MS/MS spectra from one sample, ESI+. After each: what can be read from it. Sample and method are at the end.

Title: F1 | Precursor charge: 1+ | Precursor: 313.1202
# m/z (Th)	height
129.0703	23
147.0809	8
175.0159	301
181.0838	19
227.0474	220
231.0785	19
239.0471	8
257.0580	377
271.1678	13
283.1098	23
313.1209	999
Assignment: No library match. Candidate ion formulas, none certain: C15H22O5P+ 0.71; C20H18NaO2+ 0.13. If right, neutral C15H21O5P, [M+H]+. If C15H22O5P+: fragments: 283.1098 C14H20O4P+, 257.0580 C11H14O5P+, 231.0785 C10H16O4P+, 227.0474 C10H12O4P+, 175.0159 C6H8O4P+, 129.0703 C10H9+. Losses from the precursor: C4H8 to 257.0580. RT 4.7 min.

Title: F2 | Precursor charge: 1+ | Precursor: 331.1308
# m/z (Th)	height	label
101.0597	56	C5H9O2+
175.0158	635	C6H8O4P+
181.0267	16
227.0474	58	C10H12O4P+
231.0786	199	C10H16O4P+
275.0686	185	C11H16O6P+ (C4H8 lost)
331.1311	999	C15H24O6P+ precursor
Assignment: Ion formula probably C15H24O6P+. RT 4.7 min.
Chance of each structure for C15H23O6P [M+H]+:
CCCCOP(=O)(OCC1(CO)COC1)Oc1ccccc1 (in silico) 0.15
none of these 0.85

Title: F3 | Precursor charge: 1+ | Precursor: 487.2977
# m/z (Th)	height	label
319.1100	198	C17H20O4P+
375.1729	999	C21H28O4P+
431.2354	142	C25H36O4P+ (C4H8 lost)
Assignment: [M+H]+ of C29H43O4P; best candidate, uncertain: CC(C)(C)c1cc2c(c(C(C)(C)C)c1)OP(=O)(O)Oc1c(cc(C(C)(C)C)cc1C(C)(C)C)C2. Class: Organic phosphoric acids and derivatives. RT 5.0 min.
Chance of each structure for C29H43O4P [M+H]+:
CC(C)(C)c1cc2c(c(C(C)(C)C)c1)OP(=O)(O)Oc1c(cc(C(C)(C)C)cc1C(C)(C)C)C2 0.54
CC(C)(C)c1ccc2c(C(C)(C)C)c1Cc1c(C(C)(C)C)ccc(c1C(C)(C)C)OP(=O)(O)O2 0.04
COP1(=O)Oc2c(cc(C(C)(C)C)cc2C(C)(C)C)-c2cc(C(C)(C)C)cc(C(C)(C)C)c2O1 0.04
CC(C)(C)c1cc2c(c(C(C)(C)C)c1)Cc1c(cc(C(C)(C)C)cc1C(C)(C)C)OP(=O)(O)O2 0.04
none of these 0.34

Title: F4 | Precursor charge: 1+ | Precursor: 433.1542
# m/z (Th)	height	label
117.0102	249
147.0210	144	C5H8O3P+
165.0316	32	C5H10O4P+
175.0159	33	C6H8O4P+
227.0473	12
231.0788	18
241.0633	23	C11H14O4P+
244.9980	21
321.0297	234	C11H15O7P2+
347.0819	56	C14H21O6P2+ (C5H10O lost)
377.0927	584	C15H23O7P2+ (C4H8 lost)
433.1548	999	C19H31O7P2+ precursor
Assignment: Ion formula probably C19H31O7P2+. RT 4.4 min.
Chance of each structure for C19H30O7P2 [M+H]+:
CC(C)(C)c1ccc(OP2(=O)OCC3(COP(=O)(O)C3)CO2)c(C(C)(C)C)c1 (in silico) 0.16
none of these 0.84

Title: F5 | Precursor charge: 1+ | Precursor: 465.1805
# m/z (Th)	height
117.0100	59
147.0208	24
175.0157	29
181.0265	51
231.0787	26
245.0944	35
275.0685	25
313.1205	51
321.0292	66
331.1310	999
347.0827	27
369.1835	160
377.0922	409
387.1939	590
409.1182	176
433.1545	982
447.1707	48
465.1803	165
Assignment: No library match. Candidate ion formulas, none certain: C20H35O8P2+ 0.63. If right, neutral C20H34O8P2, [M+H]+. If C20H35O8P2+: main product ions: 447.1707 C20H33O7P2+, 433.1545 C19H31O7P2+, 409.1182 C16H27O8P2+, 377.0922 C15H23O7P2+, 369.1835 C19H30O5P+, 321.0292 C11H15O7P2+, 313.1205 C15H22O5P+, 181.0265 C5H10O5P+. Losses from the precursor: CH4O to 433.1545, C4H8 to 409.1182. RT 4.5 min.

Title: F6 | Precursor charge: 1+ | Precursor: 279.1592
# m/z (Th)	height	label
95.0857	77	C7H11+
107.0856	39
109.1012	86	C8H13+
121.1016	63	C9H13+
123.0806	43	C8H11O+
123.1170	70	C9H15+
137.0963	112	C9H13O+
139.1120	55	C9H15O+
149.0236	999	C8H5O3+
151.1120	57	C10H15O+
163.1124	44	C11H15O+
195.0807	70	C14H11O+ (C2H12O3 lost)
223.0756	236
251.0712	74
261.1495	48	C16H21O3+ (H2O lost)
261.1839	55
261.2212	90
279.1575	320	C16H23O4+ precursor
Assignment: Ion C16H23O4+, likely [M+H]+ of C16H22O4; structure open. Class: Benzene and substituted derivatives. RT 4.7 min.
Chance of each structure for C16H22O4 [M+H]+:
Dibutyl phthalate, CCCCOC(=O)c1ccccc1C(=O)OCCCC 0.30
MEHP, CCCCC(CC)COC(=O)c1ccccc1C(=O)O 0.09
Octyl hydrogen phthalate, CCCCCCCCOC(=O)c1ccccc1C(=O)O 0.08
Diisobutyl phthalate, CC(C)COC(=O)c1ccccc1C(=O)OCC(C)C 0.06
di-sec-butyl phthalate, CCC(C)OC(=O)c1ccccc1C(=O)OC(C)CC 0.03
none of these 0.44

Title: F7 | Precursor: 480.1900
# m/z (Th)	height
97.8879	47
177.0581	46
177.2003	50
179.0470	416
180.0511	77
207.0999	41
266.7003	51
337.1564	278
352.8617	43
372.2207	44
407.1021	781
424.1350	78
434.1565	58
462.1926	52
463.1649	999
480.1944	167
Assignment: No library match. Candidate ion formulas, none certain: C23H31ClN3O6+ 0.30; C27H27N3NaO4+ 0.09. Losses from the precursor: NH3 to 463.1649. RT 4.5 min.

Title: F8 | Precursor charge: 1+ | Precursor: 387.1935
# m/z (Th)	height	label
175.0157	120
231.0785	79
275.0685	93
331.1310	999	C18H15N6O+ (C4H8 lost)
387.1939	110	C22H23N6O+ precursor
Assignment: Ion formula probably C22H23N6O+. This ion alone may not settle the call. RT 4.5 min.

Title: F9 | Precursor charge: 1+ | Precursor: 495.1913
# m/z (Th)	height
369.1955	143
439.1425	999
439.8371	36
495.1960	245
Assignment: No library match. Candidate ion formulas, none certain: C30H27N2O5+ 0.23. RT 4.4 min.

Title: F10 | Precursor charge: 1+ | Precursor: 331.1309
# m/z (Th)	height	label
101.0597	55	C5H9O2+
175.0157	624	C6H8O4P+
181.0265	17
227.0474	54	C10H12O4P+
231.0786	192	C10H16O4P+
275.0685	173	C11H16O6P+ (C4H8 lost)
331.1311	999	C15H24O6P+ precursor
Assignment: Ion formula probably C15H24O6P+. RT 4.5 min.
Chance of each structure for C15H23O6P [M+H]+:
CCCCOP(=O)(OCC1(CO)COC1)Oc1ccccc1 (in silico) 0.15
none of these 0.85

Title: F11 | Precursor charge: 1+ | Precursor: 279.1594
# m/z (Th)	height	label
95.0853	60	C7H11+
109.1014	76	C8H13+
121.1011	45	C9H13+
123.0809	52	C8H11O+
123.1167	46	C9H15+
135.1176	34
137.0966	59	C9H13O+
137.1324	42	C10H17+
149.0236	999	C8H5O3+
149.1332	31
153.0913	29
163.1117	42	C11H15O+
173.1326	39
191.1438	35
261.1492	33
261.1816	39
261.2216	84
279.1581	291	C16H23O4+ precursor
Assignment: Ion C16H23O4+, likely [M+H]+ of C16H22O4; structure open. Class: Benzene and substituted derivatives. RT 5.0 min.
Chance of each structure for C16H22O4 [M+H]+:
Dibutyl phthalate, CCCCOC(=O)c1ccccc1C(=O)OCCCC 0.20
Diisobutyl phthalate, CC(C)COC(=O)c1ccccc1C(=O)OCC(C)C 0.11
MEHP, CCCCC(CC)COC(=O)c1ccccc1C(=O)O 0.06
Octyl hydrogen phthalate, CCCCCCCCOC(=O)c1ccccc1C(=O)O 0.04
none of these 0.59

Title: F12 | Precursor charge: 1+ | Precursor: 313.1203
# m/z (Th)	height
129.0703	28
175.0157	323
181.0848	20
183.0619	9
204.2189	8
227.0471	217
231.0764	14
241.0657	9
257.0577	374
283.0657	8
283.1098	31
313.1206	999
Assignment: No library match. Candidate ion formulas, none certain: C15H22O5P+ 0.57; C20H18NaO2+ 0.14. If right, neutral C15H21O5P, [M+H]+. If C15H22O5P+: fragments: 283.1098 C14H20O4P+, 257.0577 C11H14O5P+, 227.0471 C10H12O4P+, 175.0157 C6H8O4P+, 129.0703 C10H9+. Losses from the precursor: C4H8 to 257.0577. RT 4.9 min.

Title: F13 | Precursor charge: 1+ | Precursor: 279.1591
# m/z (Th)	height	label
95.0851	39
97.0651	27
107.0856	30
109.1012	63	C8H13+
121.1014	46	C9H13+
123.0805	53	C8H11O+
123.1169	58	C9H15+
135.1167	29
137.0962	50	C9H13O+
149.0235	999	C8H5O3+
151.1118	29
163.1121	26
173.1336	29
219.1383	28
221.1145	36
261.1489	28
261.2211	52
279.1576	174	C16H23O4+ precursor
Assignment: Ion C16H23O4+, likely [M+H]+ of C16H22O4; structure open. RT 5.1 min.
Chance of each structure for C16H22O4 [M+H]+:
Dibutyl phthalate, CCCCOC(=O)c1ccccc1C(=O)OCCCC 0.30
Diisobutyl phthalate, CC(C)COC(=O)c1ccccc1C(=O)OCC(C)C 0.07
MEHP, CCCCC(CC)COC(=O)c1ccccc1C(=O)O 0.05
none of these 0.58

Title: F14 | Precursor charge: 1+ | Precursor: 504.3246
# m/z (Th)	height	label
121.0286	34
217.0992	83	C10H18O3P+
218.1023	39
319.1097	53	C17H20O4P+
354.1924	23
375.1725	999	C21H28O4P+
431.2350	647	C25H36O4P+ (C4H11N lost)
448.1742	68
487.2971	189	C29H44O4P+ (NH3 lost)
Assignment: Ion formula probably C29H47NO4P+. RT 4.9 min.
Chance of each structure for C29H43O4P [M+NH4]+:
CC(C)(C)c1cc2c(c(C(C)(C)C)c1)OP(=O)(O)Oc1c(cc(C(C)(C)C)cc1C(C)(C)C)C2 0.47
none of these 0.53

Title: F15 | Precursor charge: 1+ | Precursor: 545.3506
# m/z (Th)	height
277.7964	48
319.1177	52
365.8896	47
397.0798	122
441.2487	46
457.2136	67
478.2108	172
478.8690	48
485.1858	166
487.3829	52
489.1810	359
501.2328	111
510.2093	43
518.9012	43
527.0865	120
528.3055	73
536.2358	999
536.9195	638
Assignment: Ion formula probably C31H50N2O4P+. This ion alone may not settle the call. Some main peaks are unassigned, so the spectrum may be mixed. RT 5.1 min.

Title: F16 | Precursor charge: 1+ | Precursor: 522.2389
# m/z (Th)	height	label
449.1638	999	C29H23NO4+•
462.2960	35
464.4527	22
466.2255	120	C30H30N2O3+•
504.5898	91
505.2487	381
Assignment: Ion formula probably C32H32N3O4+. This scan alone may not settle the call. RT 5.0 min.

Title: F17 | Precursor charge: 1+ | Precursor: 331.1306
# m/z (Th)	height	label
101.0598	54	C5H9O2+
175.0159	627	C6H8O4P+
181.0264	16
227.0475	56	C10H12O4P+
231.0788	201	C10H16O4P+
275.0688	185	C11H16O6P+ (C4H8 lost)
331.1314	999	C15H24O6P+ precursor
Assignment: Ion formula probably C15H24O6P+. RT 4.3 min.
Chance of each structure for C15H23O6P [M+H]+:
CCCCOP(=O)(OCC1(CO)COC1)Oc1ccccc1 (in silico) 0.15
none of these 0.85

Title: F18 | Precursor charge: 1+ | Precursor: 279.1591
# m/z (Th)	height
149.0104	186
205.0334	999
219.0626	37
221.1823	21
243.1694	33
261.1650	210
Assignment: Ion formula C16H23O4+; adduct and structure open. This scan alone may not settle the call. Some main peaks are unassigned, so the spectrum may be mixed. RT 5.1 min.

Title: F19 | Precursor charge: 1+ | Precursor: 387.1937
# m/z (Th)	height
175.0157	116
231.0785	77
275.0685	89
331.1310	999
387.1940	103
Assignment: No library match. Candidate ion formulas, none certain: C19H32O6P+ 0.46. Losses from the precursor: C4H8 to 331.1310. RT 4.7 min.

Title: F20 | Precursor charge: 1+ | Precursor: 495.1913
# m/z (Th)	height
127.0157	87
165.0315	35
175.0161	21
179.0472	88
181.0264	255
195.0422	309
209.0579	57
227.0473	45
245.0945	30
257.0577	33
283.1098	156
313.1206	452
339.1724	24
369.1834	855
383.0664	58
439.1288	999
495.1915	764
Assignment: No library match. Candidate ion formulas, none certain: C21H37O9P2+ 0.80. If right, neutral C21H36O9P2, [M+H]+. If C21H37O9P2+: fragments: 439.1288 C17H29O9P2+, 383.0664 C13H21O9P2+, 369.1834 C19H30O5P+, 313.1206 C15H22O5P+, 283.1098 C14H20O4P+, 227.0473 C10H12O4P+, 209.0579 C7H14O5P+, 195.0422 C6H12O5P+, 181.0264 C5H10O5P+, 179.0472 C6H12O4P+, 127.0157 C2H8O4P+. Losses from the precursor: C4H8 to 439.1288. RT 4.6 min.

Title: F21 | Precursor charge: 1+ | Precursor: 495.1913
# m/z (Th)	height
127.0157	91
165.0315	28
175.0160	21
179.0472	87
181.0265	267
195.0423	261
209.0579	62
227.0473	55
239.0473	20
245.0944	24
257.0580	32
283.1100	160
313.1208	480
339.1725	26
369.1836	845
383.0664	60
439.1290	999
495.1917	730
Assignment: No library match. Candidate ion formulas, none certain: C21H37O9P2+ 0.80. If right, neutral C21H36O9P2, [M+H]+. If C21H37O9P2+: peaks explained: 439.1290 C17H29O9P2+, 383.0664 C13H21O9P2+, 369.1836 C19H30O5P+, 313.1208 C15H22O5P+, 283.1100 C14H20O4P+, 227.0473 C10H12O4P+, 209.0579 C7H14O5P+, 195.0423 C6H12O5P+, 181.0265 C5H10O5P+, 179.0472 C6H12O4P+, 127.0157 C2H8O4P+. Losses from the precursor: C4H8 to 439.1290. RT 4.4 min.

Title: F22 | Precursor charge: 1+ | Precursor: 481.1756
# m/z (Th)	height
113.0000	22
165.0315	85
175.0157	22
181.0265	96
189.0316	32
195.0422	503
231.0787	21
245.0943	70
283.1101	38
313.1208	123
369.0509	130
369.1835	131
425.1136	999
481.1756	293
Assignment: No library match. Candidate ion formulas, none certain: C20H35O9P2+ 0.42; C25H31NaO6P+ 0.19. Losses from the precursor: C4H8 to 425.1136. RT 5.1 min.

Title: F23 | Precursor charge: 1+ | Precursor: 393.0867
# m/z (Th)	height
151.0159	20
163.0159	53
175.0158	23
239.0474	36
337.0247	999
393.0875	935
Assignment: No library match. Candidate ion formulas, none certain: C15H23O8P2+ 0.49; C20H19NaO5P+ 0.13. Losses from the precursor: C4H8 to 337.0247. RT 4.8 min.

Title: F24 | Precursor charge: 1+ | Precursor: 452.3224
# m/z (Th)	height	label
101.0960	46	C6H13O+ (*CCOCCCC)
107.0703	135	C4H11O3+
111.0442	109	C6H7O2+
145.1226	698	C8H17O2+ (*CCOCCOCCCC)
155.0706	789	C8H11O3+
157.0862	260	C8H13O3+
163.1332	999	C8H19O3+ (*OCCOCCOCCCC)
173.0812	143	C8H13O4+
217.1076	369	C10H17O5+
255.1596	270
261.1339	146
317.1964	500
331.1319	53
332.1346	170
378.0952	54
388.1976	94
396.1057	119
434.1580	103
Assignment: Likely Bis[2-(2-butoxyethoxy)ethyl] hexandioate, CCCCOCCOCCOC(=O)CCCCC(=O)OCCOCCOCCCC (C22H42O8, [M+NH4]+). RT 4.9 min.
Chance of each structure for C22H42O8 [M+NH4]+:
Bis[2-(2-butoxyethoxy)ethyl] hexandioate, CCCCOCCOCCOC(=O)CCCCC(=O)OCCOCCOCCCC 0.72
bis[2-[2-(2-methylpropoxy)ethoxy]ethyl] hexanedioate, CC(C)COCCOCCOC(=O)CCCCC(=O)OCCOCCOCC(C)C 0.07
bis[2-(2-butoxyethoxy)ethyl] 3-methylpentanedioate, CCCCOCCOCCOC(=O)CC(C)CC(=O)OCCOCCOCCCC 0.03
none of these 0.18

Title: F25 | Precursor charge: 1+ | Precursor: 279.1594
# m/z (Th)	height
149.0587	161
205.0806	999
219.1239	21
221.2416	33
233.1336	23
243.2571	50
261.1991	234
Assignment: Ion formula probably C16H23O4+. This scan alone may not settle the call. Some main peaks are unassigned, so the spectrum may be mixed. RT 5.0 min.

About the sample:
Instrument: LTQ Velos ETD
Sample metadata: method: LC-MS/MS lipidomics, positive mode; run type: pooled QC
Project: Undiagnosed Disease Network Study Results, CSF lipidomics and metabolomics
